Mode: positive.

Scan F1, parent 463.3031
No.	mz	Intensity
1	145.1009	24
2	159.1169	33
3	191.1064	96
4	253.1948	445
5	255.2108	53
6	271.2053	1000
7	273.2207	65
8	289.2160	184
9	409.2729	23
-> Ion C27H43O6+, likely [M+H]+ of C27H42O6; structure open. (p = 0.85). Retention 6.8 min.
Annotated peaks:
- m/z 191.1064 C12H15O2+
- m/z 253.1948 C19H25+
- m/z 255.2108 C19H27+
- m/z 271.2053 C19H27O+ (C8H16O5 lost)
- m/z 273.2207 C19H29O+ (C8H14O5 lost)
- m/z 289.2160 C19H29O2+ (C8H14O4 lost)

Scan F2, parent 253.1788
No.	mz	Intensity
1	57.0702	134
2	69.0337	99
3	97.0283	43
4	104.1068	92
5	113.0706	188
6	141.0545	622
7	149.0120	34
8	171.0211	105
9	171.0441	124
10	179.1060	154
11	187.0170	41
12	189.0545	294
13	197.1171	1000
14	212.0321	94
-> Ion C15H25O3+, likely [M+H]+ of C15H24O3; structure open. (p = 0.83). Retention 6.8 min.
Annotated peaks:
- m/z 57.0702 C4H9+ (C11H16O3 lost)
- m/z 69.0337 C4H5O+ (C11H20O2 lost)
- m/z 97.0283 C5H5O2+ (C10H20O lost)
- m/z 141.0545 C7H9O3+ (C8H16 lost)
- m/z 179.1060 C11H15O2+ (C4H10O lost)
- m/z 197.1171 C11H17O3+ (C4H8 lost)

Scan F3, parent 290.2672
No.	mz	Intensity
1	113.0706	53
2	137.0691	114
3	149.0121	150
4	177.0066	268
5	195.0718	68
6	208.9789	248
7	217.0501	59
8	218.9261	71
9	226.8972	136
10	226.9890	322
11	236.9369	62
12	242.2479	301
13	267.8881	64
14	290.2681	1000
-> Best ion formula, uncertain: C16H36NO3+. Retention 6.6 min.

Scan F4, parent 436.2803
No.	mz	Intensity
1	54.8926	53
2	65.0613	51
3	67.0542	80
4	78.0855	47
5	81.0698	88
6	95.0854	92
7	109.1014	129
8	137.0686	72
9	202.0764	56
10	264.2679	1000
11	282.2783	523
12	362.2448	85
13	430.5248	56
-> Tentatively the lipid LPE O-16:2 (C21H42NO6P, [M+H]+). (p = 0.67). Retention 6.7 min.
Annotated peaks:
- m/z 67.0542 C5H7+
- m/z 81.0698 C6H9+
- m/z 95.0854 C7H11+
- m/z 109.1014 C8H13+
- m/z 264.2679 C18H34N+ (C3H9O6P lost)
- m/z 282.2783 C18H36NO+ (C3H7O5P lost)
- m/z 362.2448 C18H37NO4P+ (C3H6O2 lost)

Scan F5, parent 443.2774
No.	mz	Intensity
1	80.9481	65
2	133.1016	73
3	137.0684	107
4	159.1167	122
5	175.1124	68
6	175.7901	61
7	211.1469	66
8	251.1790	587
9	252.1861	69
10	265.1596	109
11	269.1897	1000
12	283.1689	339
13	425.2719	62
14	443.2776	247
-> Best ion formula, uncertain: C27H39O5+. This scan alone may not settle the call. (p = 0.80). Retention 6.6 min.
Annotated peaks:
- m/z 133.1016 C10H13+
- m/z 159.1167 C12H15+
- m/z 175.1124 C12H15O+
- m/z 251.1790 C19H23+ (C8H16O5 lost)
- m/z 269.1897 C19H25O+ (C8H14O4 lost)
- m/z 283.1689 C19H23O2+ (C8H16O3 lost)
- m/z 443.2776 C27H39O5+ (precursor)

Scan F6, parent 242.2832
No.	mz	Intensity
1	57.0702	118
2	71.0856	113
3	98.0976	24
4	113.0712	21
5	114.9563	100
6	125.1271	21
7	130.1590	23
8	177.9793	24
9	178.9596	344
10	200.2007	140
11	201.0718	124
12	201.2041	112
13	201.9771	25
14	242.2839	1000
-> Composition C16H36N+; not identified further. This scan alone may not settle the call. Retention 6.6 min.

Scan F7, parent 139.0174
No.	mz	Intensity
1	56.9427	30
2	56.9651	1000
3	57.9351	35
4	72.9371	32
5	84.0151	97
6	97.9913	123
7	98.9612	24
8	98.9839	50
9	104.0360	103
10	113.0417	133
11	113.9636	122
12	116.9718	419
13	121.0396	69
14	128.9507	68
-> Reads as inorganic or metal-containing ion. (p = 0.80). Retention 6.9 min.

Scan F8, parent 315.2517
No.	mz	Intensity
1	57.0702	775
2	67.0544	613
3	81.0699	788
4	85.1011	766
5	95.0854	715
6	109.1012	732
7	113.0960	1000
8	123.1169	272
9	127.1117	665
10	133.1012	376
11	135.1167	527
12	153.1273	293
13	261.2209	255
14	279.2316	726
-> Tentatively the lipid FA 18:1;O2 (C18H34O4, [M+H]+). (p = 0.67). Retention 6.6 min.
Annotated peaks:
- m/z 57.0702 C4H9+
- m/z 67.0544 C5H7+
- m/z 81.0699 C6H9+
- m/z 85.1011 C6H13+
- m/z 95.0854 C7H11+
- m/z 109.1012 C8H13+
- m/z 113.0960 C7H13O+
- m/z 123.1169 C9H15+ (C9H20O4 lost)
- m/z 127.1117 C8H15O+ (C10H20O3 lost)
- m/z 133.1012 C10H13+ (C8H22O4 lost)
- m/z 135.1167 C10H15+ (C8H20O4 lost)
- m/z 153.1273 C10H17O+ (C8H18O3 lost)
- m/z 261.2209 C18H29O+ (3 H2O lost)
- m/z 279.2316 C18H31O2+ (2 H2O lost)

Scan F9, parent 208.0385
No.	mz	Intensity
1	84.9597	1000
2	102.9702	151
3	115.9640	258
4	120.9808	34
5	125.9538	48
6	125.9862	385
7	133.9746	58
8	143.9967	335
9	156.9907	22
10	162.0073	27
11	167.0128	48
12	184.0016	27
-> Reads as calcium adduct ion (CaC7H10N3O2+). (p = 0.80). Retention 6.7 min.

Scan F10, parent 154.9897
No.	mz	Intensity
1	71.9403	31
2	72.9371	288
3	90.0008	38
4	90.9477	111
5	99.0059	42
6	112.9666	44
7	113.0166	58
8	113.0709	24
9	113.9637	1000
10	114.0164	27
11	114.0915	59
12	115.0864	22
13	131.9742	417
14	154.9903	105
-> Reads as inorganic or metal-containing ion. (p = 0.80). Retention 6.9 min.

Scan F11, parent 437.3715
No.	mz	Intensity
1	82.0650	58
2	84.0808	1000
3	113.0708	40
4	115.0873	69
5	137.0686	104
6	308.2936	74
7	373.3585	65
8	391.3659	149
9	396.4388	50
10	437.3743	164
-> Ion C26H49N2O3+, likely [M+H]+ of C26H48N2O3; structure open. Class: Carboxylic acids and derivatives. (p = 0.77). Retention 6.8 min.
Annotated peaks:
- m/z 82.0650 C5H8N+
- m/z 84.0808 C5H10N+
- m/z 115.0873 C5H11N2O+
- m/z 373.3585 C25H45N2+ (CH2O2 + H2O lost)
- m/z 437.3743 C26H49N2O3+ (precursor)

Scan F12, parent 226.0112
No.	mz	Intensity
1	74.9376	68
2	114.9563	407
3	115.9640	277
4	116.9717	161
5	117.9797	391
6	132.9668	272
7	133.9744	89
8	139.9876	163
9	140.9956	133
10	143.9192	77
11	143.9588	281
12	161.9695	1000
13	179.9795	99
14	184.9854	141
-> Reads as inorganic or metal-containing ion. (p = 0.80). Retention 6.8 min.

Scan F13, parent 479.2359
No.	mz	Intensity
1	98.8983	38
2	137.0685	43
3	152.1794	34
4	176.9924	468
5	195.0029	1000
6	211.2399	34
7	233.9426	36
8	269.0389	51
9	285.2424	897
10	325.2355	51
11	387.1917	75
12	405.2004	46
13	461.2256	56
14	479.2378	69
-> Probably LPG 14:0, C20H41O9P, as [M+Na]+. (p = 0.90). Retention 6.8 min.
Annotated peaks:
- m/z 176.9924 C3H7NaO5P+
- m/z 195.0029 C3H9NaO6P+
- m/z 269.0389 C6H15NaO8P+
- m/z 285.2424 C17H33O3+ (C3H8NaO6P lost)
- m/z 325.2355 C17H34NaO4+ (C3H7O5P lost)
- m/z 405.2004 C17H35NaO7P+ (C3H6O2 lost)
- m/z 479.2378 C20H41NaO9P+ (precursor)

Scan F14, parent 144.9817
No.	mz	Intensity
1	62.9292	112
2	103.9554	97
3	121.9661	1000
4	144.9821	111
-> Reads as inorganic or metal-containing ion. (p = 0.80). Retention 6.9 min.

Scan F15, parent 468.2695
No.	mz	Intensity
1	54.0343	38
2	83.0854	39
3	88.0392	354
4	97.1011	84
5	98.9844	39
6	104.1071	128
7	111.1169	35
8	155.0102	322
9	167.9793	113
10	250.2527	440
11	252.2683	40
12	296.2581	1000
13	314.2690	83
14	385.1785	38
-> Tentatively the lipid LPS O-15:1 (C21H42NO8P, [M+H]+). (p = 0.90). Retention 6.8 min.
Annotated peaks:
- m/z 88.0392 C3H6NO2+
- m/z 97.1011 C7H13+
- m/z 104.1071 C5H14NO+
- m/z 155.0102 C3H8O5P+
- m/z 250.2527 C17H32N+
- m/z 296.2581 C18H34NO2+ (C3H9O6P lost)
- m/z 314.2690 C18H36NO3+ (C3H7O5P lost)

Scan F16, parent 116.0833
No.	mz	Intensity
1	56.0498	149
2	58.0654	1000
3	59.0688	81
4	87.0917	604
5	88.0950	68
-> Small ions: 58.0654 C3H8N+, 56.0498 C3H6N+. Retention 6.9 min.

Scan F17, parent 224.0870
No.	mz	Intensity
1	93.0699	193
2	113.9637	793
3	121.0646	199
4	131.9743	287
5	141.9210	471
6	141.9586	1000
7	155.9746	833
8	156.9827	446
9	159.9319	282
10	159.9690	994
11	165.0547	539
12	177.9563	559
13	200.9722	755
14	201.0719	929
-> Small ions: 121.0646 C8H9O+, 93.0699 C7H9+. Retention 6.5 min.

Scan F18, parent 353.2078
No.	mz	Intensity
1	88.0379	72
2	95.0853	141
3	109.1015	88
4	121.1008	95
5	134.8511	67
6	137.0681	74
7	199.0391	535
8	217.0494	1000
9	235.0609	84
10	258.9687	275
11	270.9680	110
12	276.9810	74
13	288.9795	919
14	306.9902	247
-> Best ion formula, uncertain: C18H34KO4+. This ion alone may not settle the call. Much of the strong signal is not assigned to this ion. Retention 6.6 min.

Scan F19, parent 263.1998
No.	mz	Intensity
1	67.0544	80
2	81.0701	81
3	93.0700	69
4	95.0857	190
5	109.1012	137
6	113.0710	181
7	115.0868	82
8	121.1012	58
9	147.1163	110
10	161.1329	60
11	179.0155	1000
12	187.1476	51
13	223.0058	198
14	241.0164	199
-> Composition C17H27O2+; not identified further. Much of the strong signal is not assigned to this ion. Retention 6.8 min.

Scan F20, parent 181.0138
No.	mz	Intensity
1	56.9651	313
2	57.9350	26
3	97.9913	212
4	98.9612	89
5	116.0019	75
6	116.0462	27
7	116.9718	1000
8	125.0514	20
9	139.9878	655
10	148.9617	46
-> Reads as inorganic or metal-containing ion. (p = 0.80). Retention 6.6 min.

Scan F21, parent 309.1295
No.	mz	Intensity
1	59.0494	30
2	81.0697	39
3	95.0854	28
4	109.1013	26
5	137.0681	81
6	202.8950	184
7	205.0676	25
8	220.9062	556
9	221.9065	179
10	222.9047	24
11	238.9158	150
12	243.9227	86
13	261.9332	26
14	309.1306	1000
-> Best ion formula, uncertain: C12H17N6O4+. This spectrum alone may not be enough to confirm it. Much of the strong signal is not assigned to this ion. Retention 6.6 min.

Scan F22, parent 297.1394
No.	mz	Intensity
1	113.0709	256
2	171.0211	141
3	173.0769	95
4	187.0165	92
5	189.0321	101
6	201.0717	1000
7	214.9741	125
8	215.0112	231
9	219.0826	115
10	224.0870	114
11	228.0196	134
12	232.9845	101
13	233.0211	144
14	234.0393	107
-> Reads as metal adduct ion. (p = 0.58). Retention 6.5 min.

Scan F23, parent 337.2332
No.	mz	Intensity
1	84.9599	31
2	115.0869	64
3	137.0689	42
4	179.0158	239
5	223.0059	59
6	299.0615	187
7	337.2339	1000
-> Best ion formula, uncertain: C18H34NaO4+. This ion alone may not settle the call. Retention 6.7 min.

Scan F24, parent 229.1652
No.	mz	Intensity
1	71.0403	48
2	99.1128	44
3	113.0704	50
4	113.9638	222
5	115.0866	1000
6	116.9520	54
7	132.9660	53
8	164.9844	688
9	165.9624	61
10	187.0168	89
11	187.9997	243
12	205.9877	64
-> Composition C10H21N4O2+; not identified further. Retention 6.6 min.

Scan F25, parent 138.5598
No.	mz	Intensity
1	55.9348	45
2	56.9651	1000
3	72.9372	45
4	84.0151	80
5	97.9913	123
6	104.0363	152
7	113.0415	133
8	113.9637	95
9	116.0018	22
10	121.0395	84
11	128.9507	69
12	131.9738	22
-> Reads as inorganic or metal-containing ion. This scan alone may not settle the call. (p = 0.78). Retention 6.9 min.

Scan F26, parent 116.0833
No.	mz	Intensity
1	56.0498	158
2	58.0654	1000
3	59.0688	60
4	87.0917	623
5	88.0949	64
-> Small ions: 58.0654 C3H8N+, 56.0498 C3H6N+. Retention 6.5 min.

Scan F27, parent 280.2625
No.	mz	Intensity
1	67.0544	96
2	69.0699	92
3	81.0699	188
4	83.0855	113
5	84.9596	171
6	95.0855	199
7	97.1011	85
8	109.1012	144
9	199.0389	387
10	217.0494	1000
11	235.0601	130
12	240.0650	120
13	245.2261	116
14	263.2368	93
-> Composition C18H34NO+; not identified further. This ion alone may not settle the call. Much of the strong signal is not assigned to this ion. Retention 6.6 min.

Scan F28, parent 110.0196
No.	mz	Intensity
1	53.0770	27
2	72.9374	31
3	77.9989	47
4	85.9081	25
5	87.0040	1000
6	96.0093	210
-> Reads as magnesium adduct ion (MgC2H4N3O+). (p = 0.92). Retention 6.9 min.

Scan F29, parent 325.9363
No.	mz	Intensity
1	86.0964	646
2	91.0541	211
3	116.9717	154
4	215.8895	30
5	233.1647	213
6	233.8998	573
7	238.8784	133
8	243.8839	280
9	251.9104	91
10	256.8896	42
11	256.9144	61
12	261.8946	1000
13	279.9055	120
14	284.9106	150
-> Reads as inorganic or metal-containing ion. (p = 0.80). Retention 6.9 min.

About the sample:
Sample origin: Ceratotherium simum
Instrument: Q Exactive
Preparation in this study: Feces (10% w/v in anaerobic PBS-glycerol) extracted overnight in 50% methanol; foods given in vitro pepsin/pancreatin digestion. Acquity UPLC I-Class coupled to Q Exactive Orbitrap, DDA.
Method: LC-MS/MS, Q Exactive, DDA
Extract: 50% methanol
Material: feces
Data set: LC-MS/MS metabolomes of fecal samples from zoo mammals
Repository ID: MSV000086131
